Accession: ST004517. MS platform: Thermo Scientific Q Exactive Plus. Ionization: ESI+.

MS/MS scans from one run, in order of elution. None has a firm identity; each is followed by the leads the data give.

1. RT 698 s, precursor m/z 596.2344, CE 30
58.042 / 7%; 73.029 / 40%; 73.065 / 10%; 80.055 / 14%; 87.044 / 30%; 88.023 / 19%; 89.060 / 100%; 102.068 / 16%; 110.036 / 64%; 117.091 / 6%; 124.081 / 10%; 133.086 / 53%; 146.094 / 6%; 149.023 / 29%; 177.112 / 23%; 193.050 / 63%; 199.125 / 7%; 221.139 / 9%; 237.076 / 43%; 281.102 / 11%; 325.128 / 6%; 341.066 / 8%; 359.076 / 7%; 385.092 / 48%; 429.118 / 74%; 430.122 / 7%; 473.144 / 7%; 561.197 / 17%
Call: Best ion formula, uncertain: C28H38NO13+. The spectrum may be mixed.
Peaks: m/z 561.197 C28H33O12+ (H2O + NH3 lost) | m/z 359.076 C18H15O8+ | m/z 325.128 C16H21O7+ | m/z 281.102 C14H17O6+ | m/z 237.076 C12H13O5+ | m/z 221.139 C10H21O5+ | m/z 193.050 C10H9O4+ | m/z 177.112 C8H17O4+ | m/z 149.023 C8H5O3+ | m/z 117.091 C6H13O2+ | m/z 110.036 C6H6O2+• | m/z 89.060 C4H9O2+ | m/z 87.044 C4H7O2+ | m/z 73.065 C4H9O+ | m/z 73.029 C3H5O2+

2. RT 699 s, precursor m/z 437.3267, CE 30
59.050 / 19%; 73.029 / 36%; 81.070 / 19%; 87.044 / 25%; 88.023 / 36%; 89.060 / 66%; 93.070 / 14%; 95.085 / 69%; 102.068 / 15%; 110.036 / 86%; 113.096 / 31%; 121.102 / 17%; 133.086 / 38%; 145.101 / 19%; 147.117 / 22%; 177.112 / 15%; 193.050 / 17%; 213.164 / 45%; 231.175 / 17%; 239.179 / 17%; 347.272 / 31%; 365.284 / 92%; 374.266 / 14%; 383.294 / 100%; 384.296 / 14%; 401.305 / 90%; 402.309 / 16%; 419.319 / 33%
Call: Ion C26H45O5+, likely [M+H]+ of C26H44O5; structure open. Class: Steroids and steroid derivatives.
Peaks: m/z 401.305 C26H41O3+ (2 H2O lost) | m/z 383.294 C26H39O2+ (3 H2O lost) | m/z 365.284 C26H37O+ (H8O4 lost) | m/z 239.179 C18H23+ | m/z 231.175 C16H23O+ | m/z 213.164 C16H21+ | m/z 193.050 C10H9O4+ | m/z 147.117 C11H15+ | m/z 145.101 C11H13+ | m/z 121.102 C9H13+ | m/z 113.096 C7H13O+ | m/z 110.036 C6H6O2+• | m/z 95.085 C7H11+ | m/z 93.070 C7H9+ | m/z 87.044 C4H7O2+ | m/z 81.070 C6H9+ | m/z 73.029 C3H5O2+ | m/z 59.050 C3H7O+

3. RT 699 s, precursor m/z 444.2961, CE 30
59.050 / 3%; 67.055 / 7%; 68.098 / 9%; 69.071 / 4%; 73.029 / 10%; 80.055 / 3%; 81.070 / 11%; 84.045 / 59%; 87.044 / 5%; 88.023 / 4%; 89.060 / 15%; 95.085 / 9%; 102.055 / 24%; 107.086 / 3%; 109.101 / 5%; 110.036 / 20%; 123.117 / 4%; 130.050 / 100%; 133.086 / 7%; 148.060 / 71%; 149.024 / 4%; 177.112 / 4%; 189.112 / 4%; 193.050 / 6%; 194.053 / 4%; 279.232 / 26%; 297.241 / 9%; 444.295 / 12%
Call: Tentatively 2-(17-carboxyheptadecanoylamino)pentanedioic acid, O=C(O)CCCCCCCCCCCCCCCCC(=O)NC(CCC(=O)O)C(=O)O or a related isomer (C23H41NO7, [M+H]+). Class: Carboxylic acids and derivatives.
Peaks: m/z 444.295 C23H42NO7+ precursor | m/z 297.241 C18H33O3+ | m/z 279.232 C18H31O2+ | m/z 193.050 C10H9O4+ | m/z 189.112 C9H17O4+ | m/z 149.024 C8H5O3+ | m/z 148.060 C5H10NO4+ | m/z 130.050 C5H8NO3+ | m/z 123.117 C9H15+ | m/z 110.036 C6H6O2+• | m/z 109.101 C8H13+ | m/z 102.055 C4H8NO2+ | m/z 95.085 C7H11+ | m/z 89.060 C4H9O2+ | m/z 87.044 C4H7O2+ | m/z 84.045 C4H6NO+ | m/z 81.070 C6H9+ | m/z 73.029 C3H5O2+ | m/z 67.055 C5H7+
Ranked candidates for C23H41NO7 [M+H]+: 2-(17-carboxyheptadecanoylamino)pentanedioic acid, O=C(O)CCCCCCCCCCCCCCCCC(=O)NC(CCC(=O)O)C(=O)O (17%) | O=C(O)CCC(NC(=O)CCCCCCCC1OC1CCCCCCCCO)C(=O)O (in silico) (5%) | CCCCCCC(O)CC1OC1CCCCCCCC(=O)NC(CCC(=O)O)C(=O)O (in silico) (4%) | something else (74%)

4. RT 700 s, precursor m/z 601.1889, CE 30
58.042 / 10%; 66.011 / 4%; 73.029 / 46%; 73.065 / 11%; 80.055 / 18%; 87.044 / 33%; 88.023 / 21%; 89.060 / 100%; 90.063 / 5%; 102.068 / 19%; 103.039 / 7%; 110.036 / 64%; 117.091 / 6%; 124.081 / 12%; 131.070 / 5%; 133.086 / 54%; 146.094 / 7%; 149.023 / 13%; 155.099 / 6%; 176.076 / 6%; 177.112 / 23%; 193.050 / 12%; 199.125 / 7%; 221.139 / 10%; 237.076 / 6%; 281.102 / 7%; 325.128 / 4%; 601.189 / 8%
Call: Best ion formula, uncertain: C28H34NaO13+. Another ion of the same compound would help confirm this. The spectrum may be mixed.
Peaks: m/z 601.189 C28H34NaO13+ precursor | m/z 325.128 C16H21O7+ | m/z 281.102 C14H17O6+ | m/z 237.076 C12H13O5+ | m/z 221.139 C10H21O5+ | m/z 193.050 C10H9O4+ | m/z 177.112 C8H17O4+ | m/z 149.023 C8H5O3+ | m/z 131.070 C6H11O3+ | m/z 117.091 C6H13O2+ | m/z 110.036 C6H6O2+• | m/z 103.039 C4H7O3+ | m/z 89.060 C4H9O2+ | m/z 87.044 C4H7O2+ | m/z 73.065 C4H9O+ | m/z 73.029 C3H5O2+

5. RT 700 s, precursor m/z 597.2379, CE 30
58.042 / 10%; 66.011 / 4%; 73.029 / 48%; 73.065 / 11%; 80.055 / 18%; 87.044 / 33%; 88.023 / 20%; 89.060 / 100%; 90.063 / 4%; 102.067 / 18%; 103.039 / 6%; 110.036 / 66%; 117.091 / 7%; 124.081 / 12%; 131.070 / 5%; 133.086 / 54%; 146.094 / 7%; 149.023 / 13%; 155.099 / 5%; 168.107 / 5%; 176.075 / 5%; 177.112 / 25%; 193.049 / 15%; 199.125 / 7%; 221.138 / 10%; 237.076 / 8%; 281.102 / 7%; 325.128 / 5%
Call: Formula candidates: C25H41O16+ 0.63. Under C25H41O16+: fragment formulas: 325.128 C16H21O7+, 281.102 C14H17O6+, 237.076 C12H13O5+, 221.138 C10H21O5+, 193.049 C10H9O4+, 177.112 C8H17O4+, 149.023 C8H5O3+, 131.070 C6H11O3+, 117.091 C6H13O2+, 103.039 C4H7O3+, 89.060 C4H9O2+, 87.044 C4H7O2+, 73.065 C4H9O+, 73.029 C3H5O2+. The spectrum may be mixed.

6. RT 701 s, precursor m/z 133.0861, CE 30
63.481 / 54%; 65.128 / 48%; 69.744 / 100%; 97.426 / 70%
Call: Best ion formula, uncertain: C6H13O3+. May be an in-source fragment. Much of the strong signal is not assigned to this ion.

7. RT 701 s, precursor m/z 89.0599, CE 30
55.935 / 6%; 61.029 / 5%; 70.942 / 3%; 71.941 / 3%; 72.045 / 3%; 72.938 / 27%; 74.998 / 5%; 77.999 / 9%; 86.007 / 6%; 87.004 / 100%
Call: Ion C4H9O2+, likely [M+H]+ of C4H8O2; structure open. Much of the strong signal is not assigned to this ion.

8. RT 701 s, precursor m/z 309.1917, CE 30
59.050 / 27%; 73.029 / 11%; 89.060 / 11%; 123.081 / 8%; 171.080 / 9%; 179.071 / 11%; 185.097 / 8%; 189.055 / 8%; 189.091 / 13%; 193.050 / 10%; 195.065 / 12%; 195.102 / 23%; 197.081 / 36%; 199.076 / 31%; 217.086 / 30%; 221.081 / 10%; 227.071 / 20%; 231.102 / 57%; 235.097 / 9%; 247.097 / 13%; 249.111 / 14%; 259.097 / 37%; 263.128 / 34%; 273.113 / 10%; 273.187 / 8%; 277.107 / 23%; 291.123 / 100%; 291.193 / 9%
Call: Fragments with one fitting formula: 89.060 C4H9O2+, 73.029 C3H5O2+.

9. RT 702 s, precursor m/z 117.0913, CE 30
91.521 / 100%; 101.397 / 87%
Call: Best ion formula, uncertain: C6H13O2+. May be an in-source fragment. Much of the strong signal is not assigned to this ion.

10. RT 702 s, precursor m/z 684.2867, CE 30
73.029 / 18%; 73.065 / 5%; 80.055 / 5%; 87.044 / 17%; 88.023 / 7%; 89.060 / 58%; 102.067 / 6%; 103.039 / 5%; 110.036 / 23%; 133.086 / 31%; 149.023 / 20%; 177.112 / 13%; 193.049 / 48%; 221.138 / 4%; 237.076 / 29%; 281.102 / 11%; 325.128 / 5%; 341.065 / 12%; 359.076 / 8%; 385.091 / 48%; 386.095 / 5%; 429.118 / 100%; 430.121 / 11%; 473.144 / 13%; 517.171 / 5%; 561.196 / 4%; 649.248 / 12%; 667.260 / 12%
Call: Best ion formula, uncertain: C32H46NO15+.
Peaks: m/z 667.260 C32H43O15+ (NH3 lost) | m/z 649.248 C32H41O14+ (H2O + NH3 lost) | m/z 359.076 C18H15O8+ | m/z 341.065 C18H13O7+ | m/z 325.128 C16H21O7+ | m/z 281.102 C14H17O6+ | m/z 237.076 C12H13O5+ | m/z 193.049 C10H9O4+ | m/z 177.112 C8H17O4+ | m/z 149.023 C8H5O3+ | m/z 110.036 C6H6O2+• | m/z 103.039 C4H7O3+ | m/z 89.060 C4H9O2+ | m/z 87.044 C4H7O2+ | m/z 73.065 C4H9O+ | m/z 73.029 C3H5O2+

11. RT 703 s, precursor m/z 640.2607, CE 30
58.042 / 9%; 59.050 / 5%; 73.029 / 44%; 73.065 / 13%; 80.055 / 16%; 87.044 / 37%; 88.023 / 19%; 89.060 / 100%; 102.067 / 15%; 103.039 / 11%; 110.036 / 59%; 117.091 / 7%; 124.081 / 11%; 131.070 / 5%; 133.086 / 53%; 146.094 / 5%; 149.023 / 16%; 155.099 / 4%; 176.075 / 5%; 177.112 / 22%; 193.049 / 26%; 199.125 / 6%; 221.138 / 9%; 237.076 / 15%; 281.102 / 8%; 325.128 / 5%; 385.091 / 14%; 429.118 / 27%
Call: Best ion formula, uncertain: C30H42NO14+. This spectrum alone may not be enough to confirm it.
Peaks: m/z 325.128 C16H21O7+ | m/z 281.102 C14H17O6+ | m/z 237.076 C12H13O5+ | m/z 221.138 C10H21O5+ | m/z 193.049 C10H9O4+ | m/z 177.112 C8H17O4+ | m/z 149.023 C8H5O3+ | m/z 131.070 C6H11O3+ | m/z 117.091 C6H13O2+ | m/z 110.036 C6H6O2+• | m/z 103.039 C4H7O3+ | m/z 89.060 C4H9O2+ | m/z 87.044 C4H7O2+ | m/z 73.065 C4H9O+ | m/z 73.029 C3H5O2+ | m/z 59.050 C3H7O+

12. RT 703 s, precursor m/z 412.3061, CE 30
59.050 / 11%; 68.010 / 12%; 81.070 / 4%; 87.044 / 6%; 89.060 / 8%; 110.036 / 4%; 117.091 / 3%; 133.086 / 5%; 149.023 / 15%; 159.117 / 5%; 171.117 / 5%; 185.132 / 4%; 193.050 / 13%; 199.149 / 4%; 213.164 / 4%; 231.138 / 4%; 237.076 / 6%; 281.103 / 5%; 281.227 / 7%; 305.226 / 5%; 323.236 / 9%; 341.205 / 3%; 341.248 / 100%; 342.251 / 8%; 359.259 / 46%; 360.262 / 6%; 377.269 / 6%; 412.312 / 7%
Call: Likely Norcholic acid, CC(CC(=O)O)C1CCC2C3C(O)CC4CC(O)CCC4(C)C3CC(O)C12C or a close isomer (C23H38O5, [M+NH4]+). Class: Steroids and steroid derivatives.
Peaks: m/z 377.269 C23H37O4+ (H2O + NH3 lost) | m/z 359.259 C23H35O3+ (2 H2O + NH3 lost) | m/z 341.248 C23H33O2+ (H9NO3 lost) | m/z 323.236 C23H31O+ (H11NO4 lost) | m/z 281.227 C21H29+ | m/z 213.164 C16H21+ | m/z 193.050 C10H9O4+ | m/z 171.117 C13H15+ | m/z 159.117 C12H15+ | m/z 149.023 C8H5O3+ | m/z 87.044 C4H7O2+ | m/z 59.050 C3H7O+
Ranked candidates for C23H38O5 [M+NH4]+: Norcholic acid, CC(CC(=O)O)C1CCC2C3C(O)CC4CC(O)CCC4(C)C3CC(O)C12C (28%) | CC(CCC(=O)O)C1CCC2C1C(O)CC1C2C(O)CC2CC(O)CCC21C (7%) | CC(CCC(=O)O)C1CCC2C3C(O)CC4CC(O)CCC4C3CC(O)C12C (5%) | Noravicholic acid, CC(CC(=O)O)C1C(O)CC2C3C(O)CC4CC(O)CCC4(C)C3CCC21C (3%) | something else (57%)

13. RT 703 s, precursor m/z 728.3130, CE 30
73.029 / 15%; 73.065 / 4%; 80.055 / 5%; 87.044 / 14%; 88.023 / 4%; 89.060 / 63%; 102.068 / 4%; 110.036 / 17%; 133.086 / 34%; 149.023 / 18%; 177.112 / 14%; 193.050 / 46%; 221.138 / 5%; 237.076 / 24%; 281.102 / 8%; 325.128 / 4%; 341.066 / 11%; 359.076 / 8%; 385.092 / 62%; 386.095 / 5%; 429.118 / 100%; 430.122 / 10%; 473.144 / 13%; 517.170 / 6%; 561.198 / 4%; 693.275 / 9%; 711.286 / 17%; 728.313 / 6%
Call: Ion C34H50NO16+, likely [M+NH4]+ of C34H46O16; structure open.
Peaks: m/z 728.313 C34H50NO16+ precursor | m/z 711.286 C34H47O16+ (NH3 lost) | m/z 693.275 C34H45O15+ (H2O + NH3 lost) | m/z 385.092 C20H17O8+ | m/z 359.076 C18H15O8+ | m/z 341.066 C18H13O7+ | m/z 325.128 C16H21O7+ | m/z 281.102 C14H17O6+ | m/z 237.076 C12H13O5+ | m/z 221.138 C10H21O5+ | m/z 193.050 C10H9O4+ | m/z 177.112 C8H17O4+ | m/z 149.023 C8H5O3+ | m/z 110.036 C6H6O2+• | m/z 89.060 C4H9O2+ | m/z 87.044 C4H7O2+ | m/z 73.065 C4H9O+ | m/z 73.029 C3H5O2+
Ranked candidates for C34H46O16 [M+NH4]+: O=C(OCCOCCOCCOCCO)c1ccc(C(=O)OCCOC(=O)c2ccc(C(=O)OCCOCCOCCOCCO)cc2)cc1 (in silico) (12%) | O=C(OCCOCCOCCOCCO)c1cccc(C(=O)OCCOC(=O)c2cccc(C(=O)OCCOCCOCCOCCO)c2)c1 (in silico) (3%) | something else (85%)

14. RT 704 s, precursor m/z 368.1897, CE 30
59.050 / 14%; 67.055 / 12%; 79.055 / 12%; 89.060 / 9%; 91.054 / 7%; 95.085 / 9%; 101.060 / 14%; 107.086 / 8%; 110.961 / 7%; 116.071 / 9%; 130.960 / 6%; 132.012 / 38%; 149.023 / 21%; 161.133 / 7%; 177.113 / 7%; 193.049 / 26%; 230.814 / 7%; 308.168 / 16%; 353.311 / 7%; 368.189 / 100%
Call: Ion C19H30NO4S+, likely [M+H]+ of C19H29NO4S; structure open. This scan alone may not settle the call.
Peaks: m/z 368.189 C19H30NO4S+ precursor | m/z 308.168 C17H26NO2S+ (C2H4O2 lost) | m/z 193.049 C10H9O4+ | m/z 161.133 C12H17+ | m/z 149.023 C8H5O3+ | m/z 132.012 C4H6NO2S+ | m/z 116.071 C5H10NO2+ | m/z 107.086 C8H11+ | m/z 101.060 C5H9O2+ | m/z 95.085 C7H11+ | m/z 91.054 C7H7+ | m/z 79.055 C6H7+ | m/z 67.055 C5H7+ | m/z 59.050 C3H7O+

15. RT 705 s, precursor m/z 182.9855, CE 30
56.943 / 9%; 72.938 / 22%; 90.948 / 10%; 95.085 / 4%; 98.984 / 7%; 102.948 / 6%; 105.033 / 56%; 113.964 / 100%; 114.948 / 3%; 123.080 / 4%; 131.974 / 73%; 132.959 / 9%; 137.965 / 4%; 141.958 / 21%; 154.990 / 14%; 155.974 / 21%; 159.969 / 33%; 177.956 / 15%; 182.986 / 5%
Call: Likely inorganic or metal-containing ion.

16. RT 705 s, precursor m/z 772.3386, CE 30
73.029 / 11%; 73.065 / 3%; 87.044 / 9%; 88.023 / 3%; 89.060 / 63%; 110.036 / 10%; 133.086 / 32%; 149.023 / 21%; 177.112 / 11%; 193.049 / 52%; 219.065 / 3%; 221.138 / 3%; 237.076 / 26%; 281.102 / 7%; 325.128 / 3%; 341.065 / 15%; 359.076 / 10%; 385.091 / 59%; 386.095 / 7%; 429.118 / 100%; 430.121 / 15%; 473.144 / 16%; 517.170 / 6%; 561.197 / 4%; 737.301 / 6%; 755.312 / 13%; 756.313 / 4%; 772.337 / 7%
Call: Ion C36H54NO17+, likely [M+NH4]+ of C36H50O17; structure open.
Peaks: m/z 772.337 C36H54NO17+ precursor | m/z 755.312 C36H51O17+ (NH3 lost) | m/z 737.301 C36H49O16+ (H2O + NH3 lost) | m/z 385.091 C20H17O8+ | m/z 359.076 C18H15O8+ | m/z 341.065 C18H13O7+ | m/z 281.102 C14H17O6+ | m/z 237.076 C12H13O5+ | m/z 193.049 C10H9O4+ | m/z 177.112 C8H17O4+ | m/z 149.023 C8H5O3+ | m/z 110.036 C6H6O2+• | m/z 89.060 C4H9O2+ | m/z 87.044 C4H7O2+ | m/z 73.029 C3H5O2+

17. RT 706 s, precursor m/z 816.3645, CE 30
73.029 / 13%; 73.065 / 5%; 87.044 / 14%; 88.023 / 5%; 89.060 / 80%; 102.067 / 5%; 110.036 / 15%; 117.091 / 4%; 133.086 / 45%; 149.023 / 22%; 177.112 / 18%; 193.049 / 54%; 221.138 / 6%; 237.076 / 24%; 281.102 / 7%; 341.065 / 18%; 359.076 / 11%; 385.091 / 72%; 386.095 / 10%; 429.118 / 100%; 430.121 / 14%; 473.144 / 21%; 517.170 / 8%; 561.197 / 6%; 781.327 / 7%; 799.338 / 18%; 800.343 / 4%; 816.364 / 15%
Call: Ion C38H58NO18+, likely [M+NH4]+ of C38H54O18; structure open.
Peaks: m/z 816.364 C38H58NO18+ precursor | m/z 799.338 C38H55O18+ (NH3 lost) | m/z 781.327 C38H53O17+ (H2O + NH3 lost) | m/z 429.118 C22H21O9+ | m/z 385.091 C20H17O8+ | m/z 359.076 C18H15O8+ | m/z 341.065 C18H13O7+ | m/z 281.102 C14H17O6+ | m/z 237.076 C12H13O5+ | m/z 221.138 C10H21O5+ | m/z 193.049 C10H9O4+ | m/z 177.112 C8H17O4+ | m/z 149.023 C8H5O3+ | m/z 110.036 C6H6O2+• | m/z 89.060 C4H9O2+ | m/z 87.044 C4H7O2+ | m/z 73.065 C4H9O+ | m/z 73.029 C3H5O2+

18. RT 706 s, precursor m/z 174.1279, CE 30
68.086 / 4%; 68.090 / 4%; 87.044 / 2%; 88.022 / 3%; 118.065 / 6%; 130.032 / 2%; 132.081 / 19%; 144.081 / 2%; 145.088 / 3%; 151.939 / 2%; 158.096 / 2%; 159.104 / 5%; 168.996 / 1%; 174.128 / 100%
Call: Likely 2,2,4-Trimethyl-1,2-dihydroquinoline, CC1=CC(C)(C)Nc2ccccc21 or a close isomer (C12H15N, [M+H]+). Class: Quinolines and derivatives.
Peaks: m/z 174.128 C12H16N+ precursor | m/z 159.104 C11H13N+• | m/z 158.096 C11H12N+ (CH4 lost) | m/z 145.088 C10H11N+• | m/z 144.081 C10H10N+ (C2H6 lost) | m/z 132.081 C9H10N+ (C3H6 lost) | m/z 118.065 C8H8N+ (C4H8 lost)
Ranked candidates for C12H15N [M+H]+: 2,2,4-Trimethyl-1,2-dihydroquinoline, CC1=CC(C)(C)Nc2ccccc21 (46%) | something else (54%)

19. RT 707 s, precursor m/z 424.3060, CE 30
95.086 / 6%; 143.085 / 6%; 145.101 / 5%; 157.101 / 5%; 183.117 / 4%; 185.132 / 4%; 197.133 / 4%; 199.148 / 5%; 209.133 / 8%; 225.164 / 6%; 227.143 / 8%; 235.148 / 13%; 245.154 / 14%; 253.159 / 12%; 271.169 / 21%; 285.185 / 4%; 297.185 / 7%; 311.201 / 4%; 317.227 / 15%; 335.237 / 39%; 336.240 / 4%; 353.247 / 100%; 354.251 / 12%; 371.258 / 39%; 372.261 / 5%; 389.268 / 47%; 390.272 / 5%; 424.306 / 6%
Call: Tentatively 7-Ketodeoxycholic acid, CC(CCC(=O)O)C1CCC2C3C(=O)CC4CC(O)CCC4(C)C3CC(O)C12C (C24H38O5, [M+NH4]+). Class: Steroids and steroid derivatives.
Peaks: m/z 424.306 C24H42NO5+ precursor | m/z 389.268 C24H37O4+ (H2O + NH3 lost) | m/z 371.258 C24H35O3+ (2 H2O + NH3 lost) | m/z 353.247 C24H33O2+ (H9NO3 lost) | m/z 335.237 C24H31O+ (H11NO4 lost) | m/z 311.201 C21H27O2+ | m/z 227.143 C16H19O+ | m/z 225.164 C17H21+ | m/z 209.133 C16H17+ | m/z 199.148 C15H19+ | m/z 183.117 C14H15+ | m/z 157.101 C12H13+ | m/z 145.101 C11H13+ | m/z 143.085 C11H11+ | m/z 95.086 C7H11+
Ranked candidates for C24H38O5 [M+NH4]+: 7-Ketodeoxycholic acid, CC(CCC(=O)O)C1CCC2C3C(=O)CC4CC(O)CCC4(C)C3CC(O)C12C (67%) | something else (33%)
